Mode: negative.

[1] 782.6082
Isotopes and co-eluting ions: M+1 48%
78.9580 18 O3P-
103.0668 4
301.7885 21
335.2954 100 C22H39O2-
337.3129 20
363.3275 12 C24H43O2-
464.3114 9
512.8657 5
782.6146 27 precursor
Annotation: Lipid PE O-40:3 (C45H86NO7P, [M-H]-); chains and positions are not fixed. This scan alone may not settle the call. Eluted at 7.8 min. Energy setting: 40.

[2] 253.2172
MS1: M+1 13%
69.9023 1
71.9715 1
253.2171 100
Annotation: Best ion formula, uncertain: C16H29O2-. This scan alone may not settle the call. Eluted at 7.8 min. Energy setting: 40.

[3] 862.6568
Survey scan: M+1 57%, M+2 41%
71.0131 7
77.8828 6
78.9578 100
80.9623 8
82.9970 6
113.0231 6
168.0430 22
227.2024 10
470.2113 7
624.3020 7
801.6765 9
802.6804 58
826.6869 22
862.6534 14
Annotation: Best ion formula, uncertain: C47H93NO10P-. Eluted at 7.8 min. Energy setting: 40.

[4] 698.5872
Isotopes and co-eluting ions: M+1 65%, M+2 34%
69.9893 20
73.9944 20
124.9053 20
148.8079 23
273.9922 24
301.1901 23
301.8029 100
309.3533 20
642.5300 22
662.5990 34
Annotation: Best ion formula, uncertain: C42H81ClNO4-. Another ion of the same compound would help confirm this. Some main peaks are unassigned, so the spectrum may be mixed. Eluted at 7.8 min. Energy setting: 40.

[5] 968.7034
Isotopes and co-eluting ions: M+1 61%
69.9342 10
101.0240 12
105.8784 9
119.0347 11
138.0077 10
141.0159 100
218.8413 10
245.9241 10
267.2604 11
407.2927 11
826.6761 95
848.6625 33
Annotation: No confident formula. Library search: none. Eluted at 7.8 min. Energy setting: 40.

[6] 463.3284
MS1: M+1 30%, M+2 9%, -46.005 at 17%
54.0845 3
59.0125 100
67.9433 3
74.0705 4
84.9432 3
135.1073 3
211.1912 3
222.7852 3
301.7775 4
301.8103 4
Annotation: Best ion formula, uncertain: C24H47O8-. This scan alone may not settle the call. Eluted at 7.9 min. Energy setting: 40.

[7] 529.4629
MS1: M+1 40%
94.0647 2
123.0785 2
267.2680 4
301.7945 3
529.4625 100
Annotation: Best ion formula, uncertain: C35H61O3-. This scan alone may not settle the call. Eluted at 7.9 min. Energy setting: 40.

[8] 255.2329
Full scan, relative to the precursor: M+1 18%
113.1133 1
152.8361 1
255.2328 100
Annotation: Best ion formula, uncertain: C16H31O2-. This scan alone may not settle the call. Eluted at 7.9 min. Energy setting: 40.

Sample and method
Organism: Homo sapiens
Acquired on: Thermo Q Exactive HF hybrid Orbitrap
This injection: time: 4 days; strain: A549; treatment: mock infection (DMEM only); material: A549 cells
Dataset: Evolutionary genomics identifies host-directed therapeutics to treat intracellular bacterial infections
